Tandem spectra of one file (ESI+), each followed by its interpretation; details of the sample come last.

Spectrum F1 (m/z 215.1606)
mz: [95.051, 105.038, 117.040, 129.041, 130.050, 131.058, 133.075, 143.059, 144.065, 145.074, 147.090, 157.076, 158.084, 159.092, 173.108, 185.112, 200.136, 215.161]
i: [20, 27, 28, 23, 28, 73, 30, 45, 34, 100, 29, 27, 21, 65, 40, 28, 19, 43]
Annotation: No annotation. tR 6.9 min.

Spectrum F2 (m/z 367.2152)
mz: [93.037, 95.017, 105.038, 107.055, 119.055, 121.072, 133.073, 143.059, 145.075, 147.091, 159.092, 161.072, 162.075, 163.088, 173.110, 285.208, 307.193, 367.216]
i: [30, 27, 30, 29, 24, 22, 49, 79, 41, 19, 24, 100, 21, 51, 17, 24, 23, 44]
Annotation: Losses from the precursor: C2H4O2 to 307.193. tR 7.0 min.

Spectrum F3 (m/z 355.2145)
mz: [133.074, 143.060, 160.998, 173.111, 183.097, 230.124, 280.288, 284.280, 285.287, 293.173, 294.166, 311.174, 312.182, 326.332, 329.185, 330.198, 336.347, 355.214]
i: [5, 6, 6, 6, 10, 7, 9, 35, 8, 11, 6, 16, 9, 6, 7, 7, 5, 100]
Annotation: Low-mass fragments fit 143.060 C9H7N2+. tR 7.0 min.

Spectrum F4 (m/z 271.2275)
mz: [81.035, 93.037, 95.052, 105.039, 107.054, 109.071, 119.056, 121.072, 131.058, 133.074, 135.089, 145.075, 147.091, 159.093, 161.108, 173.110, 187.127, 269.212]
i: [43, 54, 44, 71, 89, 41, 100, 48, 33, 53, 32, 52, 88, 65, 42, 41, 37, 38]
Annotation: No confident match or formula. tR 7.1 min.

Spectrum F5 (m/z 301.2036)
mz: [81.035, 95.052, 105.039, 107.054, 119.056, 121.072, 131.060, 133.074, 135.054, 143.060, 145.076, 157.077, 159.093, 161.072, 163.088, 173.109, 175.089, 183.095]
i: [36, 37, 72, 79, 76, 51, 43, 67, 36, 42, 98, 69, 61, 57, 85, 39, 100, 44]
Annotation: Low-mass fragments fit 145.076 C9H9N2+. tR 7.1 min.

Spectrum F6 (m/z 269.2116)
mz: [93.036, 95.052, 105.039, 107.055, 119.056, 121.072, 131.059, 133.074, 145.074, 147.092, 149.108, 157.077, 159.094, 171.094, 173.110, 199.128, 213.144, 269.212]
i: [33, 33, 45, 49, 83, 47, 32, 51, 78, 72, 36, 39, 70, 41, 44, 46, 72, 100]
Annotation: Unknown. tR 7.1 min.

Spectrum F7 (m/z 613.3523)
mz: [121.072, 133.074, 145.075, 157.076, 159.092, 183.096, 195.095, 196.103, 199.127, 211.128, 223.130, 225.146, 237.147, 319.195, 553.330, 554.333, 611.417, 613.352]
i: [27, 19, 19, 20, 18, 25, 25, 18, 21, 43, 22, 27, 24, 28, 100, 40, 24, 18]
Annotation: Losses from the precursor: C2H4O2 to 553.330. Low-mass fragments fit 157.076 C10H9N2+. tR 7.3 min.

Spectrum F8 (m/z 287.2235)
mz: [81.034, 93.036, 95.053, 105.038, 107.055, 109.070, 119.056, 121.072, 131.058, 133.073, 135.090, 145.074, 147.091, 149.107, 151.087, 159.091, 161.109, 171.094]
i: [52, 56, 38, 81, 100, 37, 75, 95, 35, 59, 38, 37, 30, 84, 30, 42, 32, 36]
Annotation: Unassigned. tR 7.3 min.

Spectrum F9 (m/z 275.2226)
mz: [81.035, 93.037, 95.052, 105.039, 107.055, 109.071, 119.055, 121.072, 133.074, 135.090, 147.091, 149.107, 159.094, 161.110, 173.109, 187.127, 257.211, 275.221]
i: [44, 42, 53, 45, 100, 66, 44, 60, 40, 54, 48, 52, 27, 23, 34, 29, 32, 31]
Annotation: Losses from the precursor: H2O to 257.211. Low-mass fragments fit 149.107 C9H13N2+. tR 7.3 min.

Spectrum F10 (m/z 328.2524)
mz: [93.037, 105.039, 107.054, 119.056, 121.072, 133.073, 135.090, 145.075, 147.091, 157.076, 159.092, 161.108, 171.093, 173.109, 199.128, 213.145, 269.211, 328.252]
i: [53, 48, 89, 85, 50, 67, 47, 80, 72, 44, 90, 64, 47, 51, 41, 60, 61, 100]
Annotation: No annotation. tR 7.3 min.

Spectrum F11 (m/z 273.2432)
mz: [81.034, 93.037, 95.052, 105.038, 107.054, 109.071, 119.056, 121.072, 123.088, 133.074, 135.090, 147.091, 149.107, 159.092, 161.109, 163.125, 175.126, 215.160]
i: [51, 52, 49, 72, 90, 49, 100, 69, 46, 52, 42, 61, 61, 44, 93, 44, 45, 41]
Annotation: No annotation. tR 7.5 min.

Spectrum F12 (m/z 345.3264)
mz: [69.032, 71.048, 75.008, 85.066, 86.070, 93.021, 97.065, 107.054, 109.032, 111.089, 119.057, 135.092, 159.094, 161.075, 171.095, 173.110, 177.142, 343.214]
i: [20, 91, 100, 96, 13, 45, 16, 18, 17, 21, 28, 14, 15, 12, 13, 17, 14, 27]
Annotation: Low-mass fragments fit 135.092 C8H11N2+, 75.008 C2H3O3+. tR 7.5 min.

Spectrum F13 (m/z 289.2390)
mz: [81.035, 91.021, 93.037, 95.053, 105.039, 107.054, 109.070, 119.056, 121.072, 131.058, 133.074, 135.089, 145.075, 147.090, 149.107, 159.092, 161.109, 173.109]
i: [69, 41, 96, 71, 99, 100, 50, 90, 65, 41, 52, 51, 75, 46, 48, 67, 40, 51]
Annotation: Low-mass fragments fit 149.107 C9H13N2+. tR 7.6 min.

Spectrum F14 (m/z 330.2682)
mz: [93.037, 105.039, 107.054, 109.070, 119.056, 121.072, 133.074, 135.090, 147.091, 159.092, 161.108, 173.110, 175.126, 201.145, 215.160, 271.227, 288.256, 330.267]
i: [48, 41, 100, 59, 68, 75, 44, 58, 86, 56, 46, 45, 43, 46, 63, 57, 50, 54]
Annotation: Unassigned. tR 7.6 min.

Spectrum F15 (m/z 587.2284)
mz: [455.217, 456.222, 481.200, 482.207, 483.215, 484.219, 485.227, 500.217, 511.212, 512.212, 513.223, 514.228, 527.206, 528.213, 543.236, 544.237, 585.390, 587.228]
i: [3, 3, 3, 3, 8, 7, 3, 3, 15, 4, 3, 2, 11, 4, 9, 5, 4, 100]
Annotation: Losses from the precursor: C2H4O2 to 527.206. Formula candidates: C26H39N2O11S+, score 0.22. tR 7.7 min.

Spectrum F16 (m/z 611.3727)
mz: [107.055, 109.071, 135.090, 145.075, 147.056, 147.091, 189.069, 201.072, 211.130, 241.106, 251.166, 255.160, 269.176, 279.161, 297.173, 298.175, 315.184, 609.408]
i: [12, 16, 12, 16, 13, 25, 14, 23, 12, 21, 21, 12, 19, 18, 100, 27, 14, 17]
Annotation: No annotation. tR 7.8 min.

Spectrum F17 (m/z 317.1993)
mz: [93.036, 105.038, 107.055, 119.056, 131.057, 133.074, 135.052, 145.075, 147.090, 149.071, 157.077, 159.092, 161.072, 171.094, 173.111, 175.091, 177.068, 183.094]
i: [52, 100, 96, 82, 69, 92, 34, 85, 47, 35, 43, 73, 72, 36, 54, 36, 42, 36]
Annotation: Unassigned. tR 7.9 min.

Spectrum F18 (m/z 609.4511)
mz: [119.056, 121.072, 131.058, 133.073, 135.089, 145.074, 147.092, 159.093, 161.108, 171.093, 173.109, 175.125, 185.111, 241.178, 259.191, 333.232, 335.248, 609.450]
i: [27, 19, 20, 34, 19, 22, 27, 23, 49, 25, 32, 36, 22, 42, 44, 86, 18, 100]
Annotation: Low-mass fragments fit 161.108 C10H13N2+. tR 8.0 min.

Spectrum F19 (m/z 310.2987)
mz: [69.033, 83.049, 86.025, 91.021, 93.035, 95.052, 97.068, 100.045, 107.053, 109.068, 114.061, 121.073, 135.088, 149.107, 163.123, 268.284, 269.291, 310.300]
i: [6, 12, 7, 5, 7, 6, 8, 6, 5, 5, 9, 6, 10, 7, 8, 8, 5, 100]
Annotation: Low-mass fragments fit 83.049 C5H7O+, 69.033 C4H5O+. tR 8.0 min.

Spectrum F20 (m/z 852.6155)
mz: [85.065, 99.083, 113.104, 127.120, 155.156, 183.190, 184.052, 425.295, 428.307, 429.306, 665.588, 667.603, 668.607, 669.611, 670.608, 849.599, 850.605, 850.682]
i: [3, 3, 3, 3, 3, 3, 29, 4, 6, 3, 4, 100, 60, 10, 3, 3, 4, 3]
ann: [null, null, null, null, null, null, null, null, null, null, "C45H77O3+ (C3H10NO6P lost)", "C45H79O3+ (C3H8NO6P lost)", null, null, null, null, null, null]
Annotation: Tentative composition C48H87NO9P+. tR 8.0 min.

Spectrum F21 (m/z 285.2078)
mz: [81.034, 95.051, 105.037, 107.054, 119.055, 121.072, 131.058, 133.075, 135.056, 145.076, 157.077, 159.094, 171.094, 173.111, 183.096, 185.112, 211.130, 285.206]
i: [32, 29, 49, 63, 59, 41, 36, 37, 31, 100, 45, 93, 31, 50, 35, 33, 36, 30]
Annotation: Low-mass fragments fit 145.076 C9H9N2+, 81.034 C5H5O+. tR 8.1 min.

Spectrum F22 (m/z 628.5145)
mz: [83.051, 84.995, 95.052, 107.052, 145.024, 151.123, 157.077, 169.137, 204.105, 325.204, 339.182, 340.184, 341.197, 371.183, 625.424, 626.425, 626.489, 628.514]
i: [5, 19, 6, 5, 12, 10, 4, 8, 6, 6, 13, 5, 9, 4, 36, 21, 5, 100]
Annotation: Low-mass fragments fit 151.123 C9H15N2+. tR 8.2 min.

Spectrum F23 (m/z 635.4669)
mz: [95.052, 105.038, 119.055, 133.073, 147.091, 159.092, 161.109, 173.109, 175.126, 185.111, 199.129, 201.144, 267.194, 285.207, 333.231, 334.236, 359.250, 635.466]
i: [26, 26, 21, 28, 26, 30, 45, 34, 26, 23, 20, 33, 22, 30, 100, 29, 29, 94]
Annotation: Unassigned. tR 8.2 min.

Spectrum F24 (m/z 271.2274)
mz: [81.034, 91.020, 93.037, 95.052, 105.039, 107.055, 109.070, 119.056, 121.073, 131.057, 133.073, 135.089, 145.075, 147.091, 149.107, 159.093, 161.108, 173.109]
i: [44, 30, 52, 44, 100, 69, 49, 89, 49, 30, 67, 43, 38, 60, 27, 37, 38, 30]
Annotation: Unassigned. tR 8.3 min.

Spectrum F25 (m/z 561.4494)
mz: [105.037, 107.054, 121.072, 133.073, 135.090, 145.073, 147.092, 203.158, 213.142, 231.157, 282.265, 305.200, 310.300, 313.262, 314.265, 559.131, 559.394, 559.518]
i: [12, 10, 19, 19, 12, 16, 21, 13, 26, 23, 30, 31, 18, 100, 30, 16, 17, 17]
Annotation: Unknown. tR 8.5 min.

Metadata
Organism: Lobophytum sp.
Mass spectrometer: maXis
Material: soft coral extract
Study: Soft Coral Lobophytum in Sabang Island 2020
